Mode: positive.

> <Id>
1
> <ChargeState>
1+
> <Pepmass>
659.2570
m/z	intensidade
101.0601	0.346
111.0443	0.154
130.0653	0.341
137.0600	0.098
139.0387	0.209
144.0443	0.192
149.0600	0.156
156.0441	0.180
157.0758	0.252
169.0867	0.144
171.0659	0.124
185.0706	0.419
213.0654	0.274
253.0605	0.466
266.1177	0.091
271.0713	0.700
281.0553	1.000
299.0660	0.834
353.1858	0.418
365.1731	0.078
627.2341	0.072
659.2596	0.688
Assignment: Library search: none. Formula: undetermined. By mass alone: 157.0758 C10H9N2+, 130.0653 C9H8N+, 111.0443 C6H7O2+, 101.0601 C5H9O2+. Retention time: 404 s.

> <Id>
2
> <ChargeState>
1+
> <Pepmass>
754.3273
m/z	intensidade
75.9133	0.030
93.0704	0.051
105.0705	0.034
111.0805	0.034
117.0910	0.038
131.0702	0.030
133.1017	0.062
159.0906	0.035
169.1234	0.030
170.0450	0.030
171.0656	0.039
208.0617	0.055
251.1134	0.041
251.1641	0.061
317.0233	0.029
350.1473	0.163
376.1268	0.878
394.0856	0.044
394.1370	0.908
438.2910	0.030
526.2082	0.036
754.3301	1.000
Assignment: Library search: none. Formula: undetermined. By mass alone: 133.1017 C10H13+, 93.0704 C7H9+. Retention time: 406 s.

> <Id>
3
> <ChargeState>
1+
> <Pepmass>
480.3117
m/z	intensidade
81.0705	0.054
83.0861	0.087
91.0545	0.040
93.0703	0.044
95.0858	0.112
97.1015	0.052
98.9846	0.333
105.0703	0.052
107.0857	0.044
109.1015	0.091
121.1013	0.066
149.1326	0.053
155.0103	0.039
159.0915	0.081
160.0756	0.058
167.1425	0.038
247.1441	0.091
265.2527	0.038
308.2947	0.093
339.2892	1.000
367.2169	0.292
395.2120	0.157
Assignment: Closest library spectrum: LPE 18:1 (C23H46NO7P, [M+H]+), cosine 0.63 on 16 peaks; too weak to name it. Formula: undetermined. By mass alone: 159.0915 C10H11N2+, 149.1326 C11H17+, 121.1013 C9H13+, 109.1015 C8H13+, 105.0703 C8H9+, 97.1015 C7H13+, 95.0858 C7H11+, 83.0861 C6H11+, 81.0705 C6H9+. Retention time: 398 s.

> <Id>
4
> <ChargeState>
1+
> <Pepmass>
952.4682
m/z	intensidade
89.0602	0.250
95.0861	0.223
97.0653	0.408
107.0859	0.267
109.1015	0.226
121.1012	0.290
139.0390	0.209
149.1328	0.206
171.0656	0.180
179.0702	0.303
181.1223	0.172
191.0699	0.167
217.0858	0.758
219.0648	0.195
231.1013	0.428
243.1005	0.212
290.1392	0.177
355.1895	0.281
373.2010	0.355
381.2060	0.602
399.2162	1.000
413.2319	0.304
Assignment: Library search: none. Formula: undetermined. By mass alone: 149.1328 C11H17+, 121.1012 C9H13+, 109.1015 C8H13+, 107.0859 C8H11+, 97.0653 C6H9O+, 95.0861 C7H11+, 89.0602 C4H9O2+. Retention time: 411 s.

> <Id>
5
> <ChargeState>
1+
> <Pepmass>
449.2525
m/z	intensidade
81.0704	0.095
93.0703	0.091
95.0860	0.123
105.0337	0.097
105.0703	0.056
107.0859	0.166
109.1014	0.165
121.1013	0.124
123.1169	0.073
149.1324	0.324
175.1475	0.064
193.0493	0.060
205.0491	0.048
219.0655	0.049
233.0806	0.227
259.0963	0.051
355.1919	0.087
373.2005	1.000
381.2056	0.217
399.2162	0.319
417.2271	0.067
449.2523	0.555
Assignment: Ion formula probably C25H37O7+. Retention time: 401 s.
Peak formulas, by exact mass: 449.2523 C25H37O7+ precursor; 417.2271 C24H33O6+; 399.2162 C24H31O5+; 381.2056 C24H29O4+; 373.2005 C22H29O5+; 355.1919 C22H27O4+; 259.0963 C15H15O4+; 233.0806 C13H13O4+; 219.0655 C12H11O4+; 205.0491 C11H9O4+; 193.0493 C10H9O4+; 175.1475 C13H19+; 149.1324 C11H17+; 123.1169 C9H15+; 121.1013 C9H13+; 109.1014 C8H13+; 107.0859 C8H11+; 105.0703 C8H9+; 105.0337 C7H5O+; 95.0860 C7H11+; 93.0703 C7H9+; 81.0704 C6H9+

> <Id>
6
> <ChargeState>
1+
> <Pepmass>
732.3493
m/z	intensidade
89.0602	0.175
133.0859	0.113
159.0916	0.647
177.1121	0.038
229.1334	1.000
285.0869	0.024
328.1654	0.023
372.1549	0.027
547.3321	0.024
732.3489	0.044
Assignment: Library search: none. Formula: undetermined. By mass alone: 159.0916 C10H11N2+, 89.0602 C4H9O2+. Retention time: 403 s.

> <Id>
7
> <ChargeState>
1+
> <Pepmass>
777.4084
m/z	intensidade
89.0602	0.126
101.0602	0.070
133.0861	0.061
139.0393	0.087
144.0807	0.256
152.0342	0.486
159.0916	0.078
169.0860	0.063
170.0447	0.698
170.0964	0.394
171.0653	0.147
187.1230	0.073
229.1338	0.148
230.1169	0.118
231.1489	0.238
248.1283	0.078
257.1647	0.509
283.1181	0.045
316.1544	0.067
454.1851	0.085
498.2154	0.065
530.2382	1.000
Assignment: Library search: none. Formula: undetermined. By mass alone: 170.0964 C12H12N+, 159.0916 C10H11N2+, 144.0807 C10H10N+, 139.0393 C7H7O3+, 101.0602 C5H9O2+, 89.0602 C4H9O2+. Retention time: 411 s.

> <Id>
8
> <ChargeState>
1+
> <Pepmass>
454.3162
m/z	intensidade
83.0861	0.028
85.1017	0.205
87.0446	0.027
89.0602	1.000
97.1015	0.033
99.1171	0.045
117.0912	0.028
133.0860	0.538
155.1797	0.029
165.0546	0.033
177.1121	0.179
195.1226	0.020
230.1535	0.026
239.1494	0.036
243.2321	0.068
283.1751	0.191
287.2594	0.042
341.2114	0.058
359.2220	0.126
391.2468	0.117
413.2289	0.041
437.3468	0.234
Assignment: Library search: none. Ranked ion formulas (unconfirmed): C25H44NO6+, score 0.60. Under C25H44NO6+: main product ions: 391.2468 C23H35O5+, 359.2220 C22H31O4+, 341.2114 C22H29O3+, 287.2594 C17H35O3+, 243.2321 C15H31O2+, 99.1171 C7H15+, 85.1017 C6H13+. Retention time: 407 s.

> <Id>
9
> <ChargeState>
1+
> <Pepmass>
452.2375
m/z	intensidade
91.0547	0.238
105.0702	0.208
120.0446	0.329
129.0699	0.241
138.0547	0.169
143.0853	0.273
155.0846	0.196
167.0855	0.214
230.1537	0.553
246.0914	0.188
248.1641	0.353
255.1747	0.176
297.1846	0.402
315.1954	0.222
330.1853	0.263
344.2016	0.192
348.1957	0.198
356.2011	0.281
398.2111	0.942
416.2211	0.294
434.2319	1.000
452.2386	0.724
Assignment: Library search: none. Formula: undetermined. By mass alone: 143.0853 C11H11+, 129.0699 C10H9+, 105.0702 C8H9+, 91.0547 C7H7+. Retention time: 402 s.

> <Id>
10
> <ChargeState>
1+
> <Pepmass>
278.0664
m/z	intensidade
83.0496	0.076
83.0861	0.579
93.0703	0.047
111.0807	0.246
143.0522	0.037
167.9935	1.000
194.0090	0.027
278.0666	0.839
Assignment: Ion C14H16NOS2+, likely [M+H]+ of C14H15NOS2; structure open. Likely class: Benzothiazoles. Retention time: 407 s.
Peak formulas, by exact mass: 278.0666 C14H16NOS2+ precursor; 167.9935 C7H6NS2+; 111.0807 C7H11O+; 93.0703 C7H9+; 83.0861 C6H11+; 83.0496 C5H7O+
Chance of each structure: 2-(1,3-benzothiazol-2-ylsulfanyl)-2-ethylcyclopentan-1-one, CCC1(Sc2nc3ccccc3s2)CCCC1=O as [M+H]+ (11%); 3-(1,3-benzothiazol-2-ylsulfanyl)-5-methylhex-5-en-2-one, C=C(C)CC(Sc1nc2ccccc2s1)C(C)=O as [M+H]+ (6%); 2-[2-(1,3-benzothiazol-2-ylsulfanyl)ethyl]cyclopentan-1-one, O=C1CCCC1CCSc1nc2ccccc2s1 as [M+H]+ (5%); O=C(O)CCCCCCSc1nc2ccccc2s1 as [M+H-H2O]+ (in silico) (3%); not listed (75%)

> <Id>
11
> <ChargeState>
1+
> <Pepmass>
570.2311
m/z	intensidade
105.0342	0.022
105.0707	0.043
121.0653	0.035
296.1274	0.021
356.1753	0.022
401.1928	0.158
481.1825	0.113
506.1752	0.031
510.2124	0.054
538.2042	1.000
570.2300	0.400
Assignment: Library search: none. Ranked ion formulas (unconfirmed): C28H37NNaO10+, score 0.11. Losses from the precursor: CH4O to 538.2042. Retention time: 397 s.

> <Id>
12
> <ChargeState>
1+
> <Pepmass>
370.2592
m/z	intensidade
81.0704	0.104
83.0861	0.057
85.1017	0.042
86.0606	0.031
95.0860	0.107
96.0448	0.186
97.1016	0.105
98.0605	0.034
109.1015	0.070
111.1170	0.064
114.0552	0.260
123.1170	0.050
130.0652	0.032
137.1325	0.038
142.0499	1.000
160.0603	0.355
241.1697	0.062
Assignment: Ion C20H36NO5+, likely [M+H]+ of C20H35NO5; structure open. Retention time: 402 s.
Peak formulas, by exact mass: 160.0603 C6H10NO4+; 142.0499 C6H8NO3+; 123.1170 C9H15+; 114.0552 C5H8NO2+; 111.1170 C8H15+; 109.1015 C8H13+; 97.1016 C7H13+; 96.0448 C5H6NO+; 95.0860 C7H11+; 85.1017 C6H13+; 83.0861 C6H11+; 81.0704 C6H9+

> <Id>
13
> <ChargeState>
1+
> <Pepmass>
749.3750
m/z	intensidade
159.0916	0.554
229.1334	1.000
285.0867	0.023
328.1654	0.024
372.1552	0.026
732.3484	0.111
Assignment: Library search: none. Ranked ion formulas (unconfirmed): C40H53N4O10+, score 0.34. Losses from the precursor: NH3 to 732.3484. By mass alone: 159.0916 C10H11N2+. Retention time: 405 s.

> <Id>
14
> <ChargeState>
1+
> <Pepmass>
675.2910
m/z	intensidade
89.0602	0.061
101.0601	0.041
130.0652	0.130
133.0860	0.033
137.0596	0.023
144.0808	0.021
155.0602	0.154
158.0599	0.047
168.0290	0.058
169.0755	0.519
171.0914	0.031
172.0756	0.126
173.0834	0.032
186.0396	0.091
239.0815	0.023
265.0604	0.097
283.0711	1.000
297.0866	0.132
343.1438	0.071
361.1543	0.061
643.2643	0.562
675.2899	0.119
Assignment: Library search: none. Formula: undetermined. Losses from the precursor: CH4O to 643.2643. By mass alone: 130.0652 C9H8N+, 89.0602 C4H9O2+. Retention time: 404 s.

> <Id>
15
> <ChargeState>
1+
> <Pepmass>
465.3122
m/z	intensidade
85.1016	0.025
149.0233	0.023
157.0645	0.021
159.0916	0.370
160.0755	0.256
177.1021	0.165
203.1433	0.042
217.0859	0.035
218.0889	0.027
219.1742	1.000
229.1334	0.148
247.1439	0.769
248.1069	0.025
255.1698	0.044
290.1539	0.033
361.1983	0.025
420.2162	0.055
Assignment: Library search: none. Ranked ion formulas (unconfirmed): C29H41N2O3+, score 0.18. By mass alone: 159.0916 C10H11N2+. Retention time: 410 s.

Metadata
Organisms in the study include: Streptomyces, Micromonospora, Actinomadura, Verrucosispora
MS platform: Q Exactive
Extract: ethyl acetate
Material: bacterial culture crude extract
Method: Q Exactive, C18, positive mode
Medium: medium A1
Strain: PTE-025
Time: 7 days
Data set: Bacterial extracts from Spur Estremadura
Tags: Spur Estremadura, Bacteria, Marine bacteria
